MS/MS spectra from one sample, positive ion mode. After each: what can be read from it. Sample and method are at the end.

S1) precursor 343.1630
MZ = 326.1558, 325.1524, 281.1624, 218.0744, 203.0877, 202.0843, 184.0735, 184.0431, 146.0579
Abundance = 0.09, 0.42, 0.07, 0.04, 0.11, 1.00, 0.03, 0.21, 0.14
label = -, C17H22N2NaO3+ loss of H2O, C16H22N2NaO+ loss of CH2O3, -, -, C10H13NNaO2+, -, -, C7H9NNaO+
Annotation: C17H24N2NaO4+; most likely C17H24N2O4 as [M+Na]+. No structure assigned. A better scan would help confirm this. Estimated probability 0.77. RT 3.2 min.

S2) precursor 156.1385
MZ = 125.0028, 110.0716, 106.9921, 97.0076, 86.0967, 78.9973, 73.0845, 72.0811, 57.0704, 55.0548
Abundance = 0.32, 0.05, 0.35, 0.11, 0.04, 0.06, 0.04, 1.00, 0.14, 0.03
label = -, -, -, -, -, -, -, C4H10N+ loss of C5H8O, C4H9+ loss of C5H9NO, -
Annotation: C9H18NO+; most likely C9H17NO as [M+H]+. No structure assigned. Estimated probability 0.79. RT 3.2 min.

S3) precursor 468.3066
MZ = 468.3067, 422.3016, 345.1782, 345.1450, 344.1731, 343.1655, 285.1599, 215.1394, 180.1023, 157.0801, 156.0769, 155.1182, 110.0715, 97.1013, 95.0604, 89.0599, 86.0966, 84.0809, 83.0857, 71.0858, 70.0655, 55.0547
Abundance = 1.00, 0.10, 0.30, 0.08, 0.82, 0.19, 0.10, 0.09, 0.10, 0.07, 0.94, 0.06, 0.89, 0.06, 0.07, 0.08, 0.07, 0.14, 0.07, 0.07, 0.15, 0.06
label = C24H42N3O6+ (precursor), C23H40N3O4+ loss of CH2O2, -, -, -, -, -, C10H19N2O3+, C10H14NO2+, -, C6H10N3O2+, C8H15N2O+, C5H8N3+, C7H13+, C5H7N2+, -, C5H12N+, C5H10N+, C6H11+, C5H11+, C4H8N+, C4H7+
Annotation: C24H42N3O6+; most likely C24H41N3O6 as [M+H]+. No structure assigned. A better scan would help confirm this. Estimated probability 0.70. RT 3.3 min.

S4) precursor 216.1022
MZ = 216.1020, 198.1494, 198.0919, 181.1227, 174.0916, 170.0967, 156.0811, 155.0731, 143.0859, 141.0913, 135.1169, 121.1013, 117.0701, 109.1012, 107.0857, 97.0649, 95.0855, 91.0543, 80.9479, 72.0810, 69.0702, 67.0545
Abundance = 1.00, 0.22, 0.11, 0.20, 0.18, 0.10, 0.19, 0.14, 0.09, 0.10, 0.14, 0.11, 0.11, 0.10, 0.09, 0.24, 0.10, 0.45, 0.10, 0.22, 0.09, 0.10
label = C13H14NO2+ (precursor), -, C13H12NO+ loss of H2O, -, C11H12NO+ loss of C2H2O, C12H12N+ loss of CH2O2, C11H10N+ loss of C2H4O2, C11H9N+•, C11H11+ loss of C2H3NO2, -, -, -, C9H9+ loss of C4H5NO2, -, C8H11+, C6H9O+, C7H11+, C7H7+, -, -, C5H9+, C5H7+
Annotation: Best ion formula, uncertain: C13H14NO2+. The call may need more than this one scan. Estimated probability 0.84. RT 3.3 min.

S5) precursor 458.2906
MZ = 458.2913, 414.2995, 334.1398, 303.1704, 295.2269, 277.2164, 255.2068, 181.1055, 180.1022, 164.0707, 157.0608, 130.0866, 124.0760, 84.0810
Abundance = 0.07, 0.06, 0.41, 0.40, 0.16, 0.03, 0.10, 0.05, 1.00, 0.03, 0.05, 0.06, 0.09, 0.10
label = C27H40NO5+ (precursor), C26H40NO3+ loss of CO2, -, -, C18H31O3+, -, -, -, C10H14NO2+, -, -, C6H12NO2+, C7H10NO+, C5H10N+
Annotation: Best ion formula, uncertain: C27H40NO5+. A better scan would help confirm this. Estimated probability 0.74. RT 3.3 min.

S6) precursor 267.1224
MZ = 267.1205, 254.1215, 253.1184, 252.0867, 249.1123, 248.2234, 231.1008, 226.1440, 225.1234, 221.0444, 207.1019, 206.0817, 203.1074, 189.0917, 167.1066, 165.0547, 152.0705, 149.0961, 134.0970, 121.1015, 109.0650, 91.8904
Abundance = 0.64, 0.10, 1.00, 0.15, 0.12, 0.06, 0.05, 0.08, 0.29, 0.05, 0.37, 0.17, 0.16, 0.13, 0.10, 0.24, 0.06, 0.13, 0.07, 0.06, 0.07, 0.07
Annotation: Reads as calcium adduct ion (CaC8H23N2O5+). Estimated probability 0.57. RT 3.3 min.

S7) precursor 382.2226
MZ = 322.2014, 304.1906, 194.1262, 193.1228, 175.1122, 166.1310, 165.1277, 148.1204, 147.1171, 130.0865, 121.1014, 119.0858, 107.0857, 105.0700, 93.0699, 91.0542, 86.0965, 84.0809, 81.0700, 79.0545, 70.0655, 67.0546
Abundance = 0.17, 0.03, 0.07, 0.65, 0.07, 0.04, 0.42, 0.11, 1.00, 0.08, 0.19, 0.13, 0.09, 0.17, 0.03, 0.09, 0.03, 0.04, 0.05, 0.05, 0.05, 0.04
label = C18H28NO4+ loss of C2H4O2, -, -, C12H17O2+, C12H15O+, -, C11H17O+, -, C11H15+, C6H12NO2+, C9H13+, C9H11+, C8H11+, C8H9+, -, C7H7+, -, C5H10N+, C6H9+, C6H7+, C4H8N+, -
Annotation: C20H32NO6+; most likely C20H31NO6 as [M+H]+. No structure assigned. Estimated probability 0.88. RT 3.3 min.

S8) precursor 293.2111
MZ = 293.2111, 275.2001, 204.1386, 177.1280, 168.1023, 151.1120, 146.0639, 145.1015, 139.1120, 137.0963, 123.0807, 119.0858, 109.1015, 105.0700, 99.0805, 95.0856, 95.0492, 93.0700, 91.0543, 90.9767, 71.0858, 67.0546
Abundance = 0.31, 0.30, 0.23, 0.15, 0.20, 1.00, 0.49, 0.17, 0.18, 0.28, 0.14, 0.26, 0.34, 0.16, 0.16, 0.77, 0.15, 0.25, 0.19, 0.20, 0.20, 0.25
label = C18H29O3+ (precursor), C18H27O2+ loss of H2O, -, C12H17O+, -, C10H15O+, -, C11H13+, C9H15O+, C9H13O+, C8H11O+, C9H11+, C8H13+, C8H9+, C6H11O+, C7H11+, C6H7O+, C7H9+, C7H7+, -, C5H11+, C5H7+
Annotation: C18H29O3+; most likely C18H28O3 as [M+H]+. No structure assigned. Estimated probability 0.82. RT 3.3 min.

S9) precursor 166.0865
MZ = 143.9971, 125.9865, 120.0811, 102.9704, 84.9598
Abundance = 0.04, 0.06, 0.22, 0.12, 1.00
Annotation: Ion formula C9H12NO2+; adduct and structure open. Much of the strong signal is not assigned to this ion. RT 3.4 min.

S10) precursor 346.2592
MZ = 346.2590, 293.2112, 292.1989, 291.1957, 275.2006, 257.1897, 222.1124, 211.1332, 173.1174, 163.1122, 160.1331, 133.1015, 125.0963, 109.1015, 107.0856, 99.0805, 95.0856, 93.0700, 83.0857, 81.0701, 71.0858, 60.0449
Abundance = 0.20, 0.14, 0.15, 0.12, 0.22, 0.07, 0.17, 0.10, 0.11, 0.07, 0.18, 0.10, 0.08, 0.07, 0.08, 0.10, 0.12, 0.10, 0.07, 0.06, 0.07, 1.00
label = C18H36NO5+ (precursor), C18H29O3+ loss of 2 H2O + NH3, -, -, C18H27O2+ loss of H9NO3, C18H25O+ loss of H11NO4, -, -, C9H17O3+, C11H15O+, C8H18NO2+, C10H13+, C8H13O+, C8H13+, C8H11+, C6H11O+, C7H11+, C7H9+, C6H11+, C6H9+, C5H11+, C2H6NO+
Annotation: Best ion formula, uncertain: C18H36NO5+. Estimated probability 0.55. RT 3.4 min.

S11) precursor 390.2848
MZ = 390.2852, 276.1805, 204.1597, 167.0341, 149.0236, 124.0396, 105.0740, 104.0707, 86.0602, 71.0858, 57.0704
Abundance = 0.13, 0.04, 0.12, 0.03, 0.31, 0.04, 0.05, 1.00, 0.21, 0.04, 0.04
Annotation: Small ions: 104.0707 C4H10NO2+, 86.0602 C4H8NO+. No formula scored well. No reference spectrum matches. RT 3.4 min.

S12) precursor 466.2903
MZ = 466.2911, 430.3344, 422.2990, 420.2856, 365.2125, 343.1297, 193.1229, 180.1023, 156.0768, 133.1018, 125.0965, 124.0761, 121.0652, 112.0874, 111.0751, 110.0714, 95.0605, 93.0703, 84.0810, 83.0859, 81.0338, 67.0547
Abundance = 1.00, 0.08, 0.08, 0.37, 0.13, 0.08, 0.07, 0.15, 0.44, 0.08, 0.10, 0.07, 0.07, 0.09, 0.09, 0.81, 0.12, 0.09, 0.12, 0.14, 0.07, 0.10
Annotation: Precursor loses CH2O2 to 420.2856. Small ions: 156.0768 C6H10N3O2+, 133.1018 C10H13+, 125.0965 C8H13O+, 124.0761 C7H10NO+, 121.0652 C8H9O+, 110.0714 C5H8N3+, 95.0605 C5H7N2+, 93.0703 C7H9+, 84.0810 C5H10N+, 83.0859 C6H11+, 81.0338 C5H5O+, 67.0547 C5H7+. Possible markers: 110.0714 (histidine immonium). Tentative formulas, best first: C24H40N3O6+ (80% of fragment height). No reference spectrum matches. RT 3.4 min.

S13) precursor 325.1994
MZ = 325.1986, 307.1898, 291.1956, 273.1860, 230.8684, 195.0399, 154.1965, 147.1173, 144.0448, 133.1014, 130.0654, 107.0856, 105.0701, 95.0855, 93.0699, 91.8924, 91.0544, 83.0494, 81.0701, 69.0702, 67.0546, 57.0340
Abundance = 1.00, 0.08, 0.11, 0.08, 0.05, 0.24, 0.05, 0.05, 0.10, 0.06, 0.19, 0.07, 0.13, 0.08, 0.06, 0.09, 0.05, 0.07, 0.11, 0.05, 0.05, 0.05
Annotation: Precursor loses H2O to 307.1898. Small ions: 147.1173 C11H15+, 133.1014 C10H13+, 130.0654 C9H8N+, 107.0856 C8H11+, 105.0701 C8H9+, 95.0855 C7H11+, 93.0699 C7H9+, 91.0544 C7H7+, 83.0494 C5H7O+, 81.0701 C6H9+, 69.0702 C5H9+, 67.0546 C5H7+, 57.0340 C3H5O+. Possible markers: 130.0654 (indole methylene), 91.0544 (benzyl or tropylium). No formula scored well. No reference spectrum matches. RT 3.5 min.

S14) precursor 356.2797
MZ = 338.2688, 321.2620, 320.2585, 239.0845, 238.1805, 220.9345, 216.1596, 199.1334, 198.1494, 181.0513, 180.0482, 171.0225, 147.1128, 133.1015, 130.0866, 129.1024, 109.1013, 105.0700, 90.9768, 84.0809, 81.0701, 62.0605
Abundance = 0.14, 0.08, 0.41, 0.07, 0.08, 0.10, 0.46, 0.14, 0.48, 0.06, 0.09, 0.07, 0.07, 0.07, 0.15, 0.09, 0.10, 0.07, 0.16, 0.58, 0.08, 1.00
label = C20H36NO3+ loss of H2O, -, C20H34NO2+ loss of 2 H2O, -, C14H24NO2+, -, C11H22NO3+, C11H19O3+, C11H20NO2+, -, -, -, -, C10H13+, C6H12NO2+, -, C8H13+, C8H9+, -, C5H10N+, C6H9+, C2H8NO+
Annotation: Tentatively the lipid NAE 18:2;O2 (C20H37NO4, [M+H]+). Estimated probability 0.57. RT 3.5 min.

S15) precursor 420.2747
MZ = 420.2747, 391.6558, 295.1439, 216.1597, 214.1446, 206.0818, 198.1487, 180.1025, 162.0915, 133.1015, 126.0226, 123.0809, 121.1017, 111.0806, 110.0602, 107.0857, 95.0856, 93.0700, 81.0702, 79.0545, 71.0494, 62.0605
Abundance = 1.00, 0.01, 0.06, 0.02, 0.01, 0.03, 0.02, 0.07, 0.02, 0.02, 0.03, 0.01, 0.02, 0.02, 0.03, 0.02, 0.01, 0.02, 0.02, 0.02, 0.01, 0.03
label = C24H38NO5+ (precursor), -, -, C11H22NO3+, C11H20NO3+, C11H12NO3+, C11H20NO2+, C10H14NO2+, C10H12NO+, C10H13+, -, C8H11O+, C9H13+, C7H11O+, C6H8NO+, C8H11+, C7H11+, C7H9+, C6H9+, C6H7+, C4H7O+, C2H8NO+
Annotation: Best ion formula, uncertain: C24H38NO5+. Estimated probability 0.86. RT 3.5 min.

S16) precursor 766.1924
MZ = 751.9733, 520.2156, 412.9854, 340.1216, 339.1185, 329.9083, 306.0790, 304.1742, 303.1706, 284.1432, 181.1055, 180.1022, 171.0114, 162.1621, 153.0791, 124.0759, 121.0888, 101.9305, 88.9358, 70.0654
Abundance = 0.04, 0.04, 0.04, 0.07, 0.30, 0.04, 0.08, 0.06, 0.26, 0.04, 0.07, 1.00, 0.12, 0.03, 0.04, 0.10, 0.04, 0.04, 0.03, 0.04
label = -, -, -, -, -, -, -, -, C17H23N2O3+, -, -, C10H14NO2+, C7H7O3S+, -, -, C7H10NO+, -, -, -, -
Annotation: Best ion formula, uncertain: C37H40N3O9S3+. Likely class: Benzene and substituted derivatives. Estimated probability 0.67. RT 3.5 min.
Structure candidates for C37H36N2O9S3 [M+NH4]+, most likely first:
- 0.26 Acid Blue 9, CCN(Cc1cccc(S(=O)(=O)O)c1)c1ccc(C(=C2C=CC(=[N+](CC)Cc3cccc(S(=O)(=O)[O-])c3)C=C2)c2ccccc2S(=O)(=O)O)cc1
- 0.04 CCN(Cc1ccc(S(=O)(=O)O)cc1)c1ccc(C(=C2C=CC(=[N+](CC)Cc3ccc(S(=O)(=O)O)cc3)C=C2)c2ccccc2S(=O)(=O)[O-])cc1
- 0.70 none of these

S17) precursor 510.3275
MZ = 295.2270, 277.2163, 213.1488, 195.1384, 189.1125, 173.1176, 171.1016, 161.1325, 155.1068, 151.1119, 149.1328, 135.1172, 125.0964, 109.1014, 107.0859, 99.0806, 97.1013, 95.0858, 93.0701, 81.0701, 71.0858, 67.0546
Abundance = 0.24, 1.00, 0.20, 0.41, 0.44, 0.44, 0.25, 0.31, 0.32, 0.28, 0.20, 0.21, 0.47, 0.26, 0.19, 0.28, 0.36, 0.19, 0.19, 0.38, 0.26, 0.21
label = -, C18H29O2+, C12H21O3+, C12H19O2+, C9H17O4+, C9H17O3+, C9H15O3+, C12H17+, C9H15O2+, C10H15O+, C11H17+, C10H15+, C8H13O+, C8H13+, C8H11+, C6H11O+, C7H13+, C7H11+, C7H9+, C6H9+, C5H11+, C5H7+
Annotation: C24H48NO10+; most likely C24H44O10 as [M+NH4]+. No structure assigned. Estimated probability 0.88. RT 3.6 min.

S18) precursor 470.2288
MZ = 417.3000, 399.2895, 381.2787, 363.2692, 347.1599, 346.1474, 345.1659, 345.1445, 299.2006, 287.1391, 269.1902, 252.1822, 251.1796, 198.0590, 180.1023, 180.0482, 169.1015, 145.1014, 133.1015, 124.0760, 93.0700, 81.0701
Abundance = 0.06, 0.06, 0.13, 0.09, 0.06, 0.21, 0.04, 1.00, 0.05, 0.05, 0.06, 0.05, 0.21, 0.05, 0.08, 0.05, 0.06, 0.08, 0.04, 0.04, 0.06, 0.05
label = -, -, -, -, C18H23N2O5+, -, -, C18H21N2O5+, C20H27O2+, C16H19N2O3+, C19H25O+, -, C19H23+, -, C10H14NO2+, -, C13H13+, C11H13+, C10H13+, C7H10NO+, C7H9+, C6H9+
Annotation: Best ion formula, uncertain: C25H32N3O6+. This ion alone may not settle the call. Estimated probability 0.73. RT 3.6 min.

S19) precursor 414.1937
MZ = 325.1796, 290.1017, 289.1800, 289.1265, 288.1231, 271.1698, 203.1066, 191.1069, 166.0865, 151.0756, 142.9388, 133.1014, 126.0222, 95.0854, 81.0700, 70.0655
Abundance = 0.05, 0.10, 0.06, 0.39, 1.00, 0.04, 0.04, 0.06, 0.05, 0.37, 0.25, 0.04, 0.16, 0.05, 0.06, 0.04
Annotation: C20H32NO6S+; most likely C20H31NO6S as [M+H]+. No structure assigned. Much of the strong signal is not assigned to this ion. RT 3.6 min.

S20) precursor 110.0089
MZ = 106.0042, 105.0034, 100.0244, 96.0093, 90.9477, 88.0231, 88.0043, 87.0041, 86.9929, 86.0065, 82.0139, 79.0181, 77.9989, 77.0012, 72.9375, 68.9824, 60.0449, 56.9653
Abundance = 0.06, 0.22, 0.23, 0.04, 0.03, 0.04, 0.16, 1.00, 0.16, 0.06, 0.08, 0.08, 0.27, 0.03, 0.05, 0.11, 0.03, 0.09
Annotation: Reads as magnesium adduct ion (MgC3H4NO2+). Estimated probability 0.94. RT 3.6 min.

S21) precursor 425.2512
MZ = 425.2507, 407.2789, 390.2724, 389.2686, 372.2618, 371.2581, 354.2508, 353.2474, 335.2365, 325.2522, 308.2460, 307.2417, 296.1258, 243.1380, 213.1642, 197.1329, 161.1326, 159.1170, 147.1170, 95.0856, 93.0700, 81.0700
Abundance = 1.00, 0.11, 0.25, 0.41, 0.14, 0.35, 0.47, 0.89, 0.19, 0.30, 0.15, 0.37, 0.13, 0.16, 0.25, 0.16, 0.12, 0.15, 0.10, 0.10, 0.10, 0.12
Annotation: Best ion formula, uncertain: C21H38NaO7+. This ion alone may not settle the call. Much of the strong signal is not assigned to this ion. RT 3.6 min.

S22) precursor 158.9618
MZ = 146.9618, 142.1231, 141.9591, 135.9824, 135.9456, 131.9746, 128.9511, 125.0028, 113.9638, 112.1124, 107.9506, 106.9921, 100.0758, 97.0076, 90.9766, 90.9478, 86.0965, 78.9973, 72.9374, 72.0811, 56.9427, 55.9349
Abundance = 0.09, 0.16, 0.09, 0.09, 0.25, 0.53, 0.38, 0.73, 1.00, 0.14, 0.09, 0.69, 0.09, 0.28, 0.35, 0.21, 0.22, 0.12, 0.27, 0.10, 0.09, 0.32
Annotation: Likely inorganic or metal-containing ion. Estimated probability 0.80. RT 3.7 min.

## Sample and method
Species: Homo sapiens
Mass spectrometer: Q Exactive
Preparation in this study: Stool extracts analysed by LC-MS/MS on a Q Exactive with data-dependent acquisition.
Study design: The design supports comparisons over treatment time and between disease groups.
This injection: clinical group: ulcerative colitis; time: week 14; material: feces
Project: Untargeted Metabolomics Samples UCSD
